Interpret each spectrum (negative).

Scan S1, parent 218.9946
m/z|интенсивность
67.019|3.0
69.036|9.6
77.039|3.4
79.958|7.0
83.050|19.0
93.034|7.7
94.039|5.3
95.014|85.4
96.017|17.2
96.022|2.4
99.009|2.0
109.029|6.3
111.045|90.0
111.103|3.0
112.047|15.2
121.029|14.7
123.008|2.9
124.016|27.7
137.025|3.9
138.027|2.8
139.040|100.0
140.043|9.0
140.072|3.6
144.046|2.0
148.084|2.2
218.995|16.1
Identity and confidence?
C7H7O6S-; most likely C7H8O6S as [M-H]-. No structure assigned. Likely class: Organic sulfuric acids and derivatives. This scan alone may not settle the call. Eluted at 120 s. CE 15.
Assigned peaks: 218.995 = precursor; 139.040 = C7H7O3- loss of SO3; 121.029 = C7H5O2- loss of H2O4S; 111.045 = C6H7O2- loss of CO4S; 109.029 = C6H5O2- loss of CH2O4S; 95.014 = C5H3O2- loss of C2H4O4S; 93.034 = C6H5O- loss of CH2O5S; 83.050 = C5H7O- loss of C2O5S; 69.036 = C4H5O- loss of C3H2O5S
Possible structures for C7H8O6S [M-H]- (probability): Methylpyrogallol sulfate 1, COc1cccc(O)c1OS(=O)(=O)O (0.08); Methylpyrogallol sulfate 2, COc1cccc(OS(=O)(=O)O)c1O (0.06); 2-methylpyrogallol sulfate, COc1c(O)cccc1OS(=O)(=O)O (0.03); none of these (0.83)

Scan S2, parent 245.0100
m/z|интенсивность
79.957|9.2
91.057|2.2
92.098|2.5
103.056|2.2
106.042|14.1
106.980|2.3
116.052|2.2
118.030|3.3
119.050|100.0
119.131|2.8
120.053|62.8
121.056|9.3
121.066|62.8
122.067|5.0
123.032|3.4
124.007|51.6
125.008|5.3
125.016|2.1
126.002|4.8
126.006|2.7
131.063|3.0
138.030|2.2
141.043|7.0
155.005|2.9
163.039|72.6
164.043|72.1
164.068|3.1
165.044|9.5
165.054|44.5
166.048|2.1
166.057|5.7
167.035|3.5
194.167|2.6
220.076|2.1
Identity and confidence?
Tentatively 3-(3-Hydroxyphenyl)propionic acid sulfate, O=C(O)CCc1cccc(OS(=O)(=O)O)c1 or a related isomer (C9H10O6S, [M-H]-). This scan alone may not settle the call. Eluted at 141 s. CE 15.
Assigned peaks: 165.054 = C9H9O3- loss of SO3; 163.039 = C9H7O3- loss of H2O3S; 121.066 = C8H9O- loss of CO5S; 119.050 = C8H7O- loss of CH2O5S
Possible structures for C9H10O6S [M-H]- (probability): 3-(3-Hydroxyphenyl)propionic acid sulfate, O=C(O)CCc1cccc(OS(=O)(=O)O)c1 (0.25); 3-[4-(sulfooxy)phenyl]propanoic acid, O=C(O)CCc1ccc(OS(=O)(=O)O)cc1 (0.03); none of these (0.72)

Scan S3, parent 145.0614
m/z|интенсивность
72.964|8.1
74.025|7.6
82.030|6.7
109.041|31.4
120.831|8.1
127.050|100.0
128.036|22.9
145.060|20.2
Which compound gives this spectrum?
Likely Glutamine, NC(=O)CCC(N)C(=O)O (C5H10N2O3, [M-H]-). Eluted at 146 s. CE 15.
Assigned peaks: 145.060 = precursor; 128.036 = C5H6NO3- loss of NH3; 127.050 = C5H7N2O2- loss of H2O; 109.041 = C5H5N2O- loss of 2 H2O; 82.030 = C4H4NO- loss of CH5NO2; 74.025 = C2H4NO2- glycinate
Possible structures for C5H10N2O3 [M-H]- (probability): Glutamine, NC(=O)CCC(N)C(=O)O (0.74); none of these (0.26)

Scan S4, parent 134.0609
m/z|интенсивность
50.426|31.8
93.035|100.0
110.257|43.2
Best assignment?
C8H8NO-; most likely C8H9NO as [M-H]-. No structure assigned. This scan alone may not settle the call. Eluted at 149 s. CE 15.
Assigned peaks: 93.035 = C6H5O- loss of C2H3N

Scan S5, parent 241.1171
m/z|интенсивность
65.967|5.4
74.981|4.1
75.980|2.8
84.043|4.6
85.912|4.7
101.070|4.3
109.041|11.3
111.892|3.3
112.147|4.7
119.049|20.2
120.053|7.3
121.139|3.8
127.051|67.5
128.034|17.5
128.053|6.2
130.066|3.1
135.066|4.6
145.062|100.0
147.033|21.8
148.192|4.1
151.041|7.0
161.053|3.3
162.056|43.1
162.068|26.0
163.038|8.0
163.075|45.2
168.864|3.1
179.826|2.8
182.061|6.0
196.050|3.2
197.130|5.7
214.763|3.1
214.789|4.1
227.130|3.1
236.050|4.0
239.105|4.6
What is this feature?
C11H17N2O4-; most likely C11H18N2O4 as [M-H]-. No structure assigned. Likely class: Carboxylic acids and derivatives. Eluted at 152 s. CE 15.
Assigned peaks: 197.130 = C10H17N2O2- loss of CO2; 163.075 = C10H11O2- loss of CH6N2O2; 162.056 = C9H8NO2- loss of C2H9NO2; 151.041 = C8H7O3- loss of C3H10N2O; 145.062 = C5H9N2O3- loss of C6H8O; 135.066 = C5H11O4- loss of C6H6N2; 128.034 = C5H6NO3- loss of C6H11NO; 127.051 = C5H7N2O2- loss of C6H10O2; 119.049 = C8H7O- loss of C3H10N2O3; 109.041 = C5H5N2O- loss of C6H12O3
Possible structures for C11H18N2O4 [M-H]- (probability): CCC=CCC(=O)NC(CCC(N)=O)C(=O)O (in silico) (0.12); none of these (0.88)

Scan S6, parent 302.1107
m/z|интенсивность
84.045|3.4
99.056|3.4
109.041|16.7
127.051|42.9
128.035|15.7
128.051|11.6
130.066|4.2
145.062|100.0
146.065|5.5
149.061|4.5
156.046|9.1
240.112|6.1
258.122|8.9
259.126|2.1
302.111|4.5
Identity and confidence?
No confident formula. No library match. Eluted at 154 s. CE 15.

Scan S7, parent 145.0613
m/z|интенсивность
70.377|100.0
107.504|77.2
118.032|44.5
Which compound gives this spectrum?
Ion formula C5H9N2O3-; adduct and structure open. This scan alone may not settle the call. Much of the strong signal is not assigned to this ion. Eluted at 155 s. CE 15.

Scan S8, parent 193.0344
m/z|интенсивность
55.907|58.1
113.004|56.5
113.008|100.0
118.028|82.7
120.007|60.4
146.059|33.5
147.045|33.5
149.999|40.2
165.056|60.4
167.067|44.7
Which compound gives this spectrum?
Ion formula C6H9O7-; adduct and structure open. This scan alone may not settle the call. Much of the strong signal is not assigned to this ion. Eluted at 162 s. CE 15.

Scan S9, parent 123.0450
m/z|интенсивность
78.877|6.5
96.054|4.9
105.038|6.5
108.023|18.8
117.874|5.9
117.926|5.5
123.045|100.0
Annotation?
Ion formula C7H7O2-; adduct and structure open. This scan alone may not settle the call. Eluted at 166 s. CE 15.

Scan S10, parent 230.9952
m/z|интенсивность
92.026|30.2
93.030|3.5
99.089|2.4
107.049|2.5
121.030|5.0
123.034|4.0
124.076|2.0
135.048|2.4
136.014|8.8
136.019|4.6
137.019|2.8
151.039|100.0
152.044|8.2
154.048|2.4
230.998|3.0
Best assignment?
C8H7O6S-; most likely C8H8O6S as [M-H]-. No structure assigned. This scan alone may not settle the call. Eluted at 167 s. CE 15.
Assigned peaks: 230.998 = precursor; 151.039 = C8H7O3- loss of SO3; 121.030 = C7H5O2- loss of CH2O4S

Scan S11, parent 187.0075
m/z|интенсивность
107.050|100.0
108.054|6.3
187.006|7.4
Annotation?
Likely p-Cresol sulfate, Cc1ccc(OS(=O)(=O)O)cc1 (C7H8O4S, [M-H]-). Likely class: Organic sulfuric acids and derivatives. Eluted at 169 s. CE 15.
Assigned peaks: 187.006 = precursor; 107.050 = C7H7O- (piece *Oc1ccc(C)cc1)
Possible structures for C7H8O4S [M-H]- (probability): p-Cresol sulfate, Cc1ccc(OS(=O)(=O)O)cc1 (0.72); o-cresol sulfate, Cc1ccccc1OS(=O)(=O)O (0.05); none of these (0.23)

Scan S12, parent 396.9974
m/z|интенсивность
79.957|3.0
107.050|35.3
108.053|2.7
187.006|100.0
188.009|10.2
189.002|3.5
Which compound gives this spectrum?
Ranked ion formulas (unconfirmed): C14H9N2O10S-, score 0.32. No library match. Eluted at 170 s. CE 15.

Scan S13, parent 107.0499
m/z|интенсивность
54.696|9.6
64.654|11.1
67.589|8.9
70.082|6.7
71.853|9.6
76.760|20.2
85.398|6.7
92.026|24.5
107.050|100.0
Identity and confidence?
Ion formula C7H7O-; adduct and structure open. This scan alone may not settle the call. Eluted at 178 s. CE 15.

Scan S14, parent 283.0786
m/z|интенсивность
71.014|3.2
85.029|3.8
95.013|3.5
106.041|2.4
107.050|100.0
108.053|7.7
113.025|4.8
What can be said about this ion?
Ranked ion formulas (unconfirmed): C8H15N2O9-, score 0.55. If right, neutral C8H16N2O9, [M-H]-. Under C8H15N2O9-: fragment formulas: 113.025 C5H5O3-, 107.050 C7H7O-. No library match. Eluted at 178 s. CE 15.

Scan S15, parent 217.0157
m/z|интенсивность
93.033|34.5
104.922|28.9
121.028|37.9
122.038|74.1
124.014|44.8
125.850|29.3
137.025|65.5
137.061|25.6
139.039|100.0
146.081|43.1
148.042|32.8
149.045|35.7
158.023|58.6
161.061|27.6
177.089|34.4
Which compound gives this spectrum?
C8H9O5S-; most likely C8H10O5S as [M-H]-. No structure assigned. This scan alone may not settle the call. Eluted at 184 s. CE 15.
Assigned peaks: 139.039 = C7H7O3- loss of CH2O2S; 137.061 = C8H9O2- loss of SO3; 137.025 = C7H5O3- loss of CH4O2S; 121.028 = C7H5O2- loss of CH4O3S
Possible structures for C8H10O5S [M-H]- (probability): 2-methoxy-4-methylphenol sulfate, COc1cc(C)ccc1OS(=O)(=O)O (0.29); none of these (0.71)

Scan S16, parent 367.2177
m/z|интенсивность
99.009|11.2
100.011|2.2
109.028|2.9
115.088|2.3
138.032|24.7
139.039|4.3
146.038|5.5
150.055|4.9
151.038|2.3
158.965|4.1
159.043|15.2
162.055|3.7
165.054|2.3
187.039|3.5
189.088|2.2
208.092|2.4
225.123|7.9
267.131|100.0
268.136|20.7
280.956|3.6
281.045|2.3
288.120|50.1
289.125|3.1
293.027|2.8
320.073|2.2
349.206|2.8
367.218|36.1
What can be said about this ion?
Ranked ion formulas (unconfirmed): C18H31N4O2S-, score 0.10. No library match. Eluted at 187 s. CE 15.

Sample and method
Acquired on: Waters SYNAPT G2-S
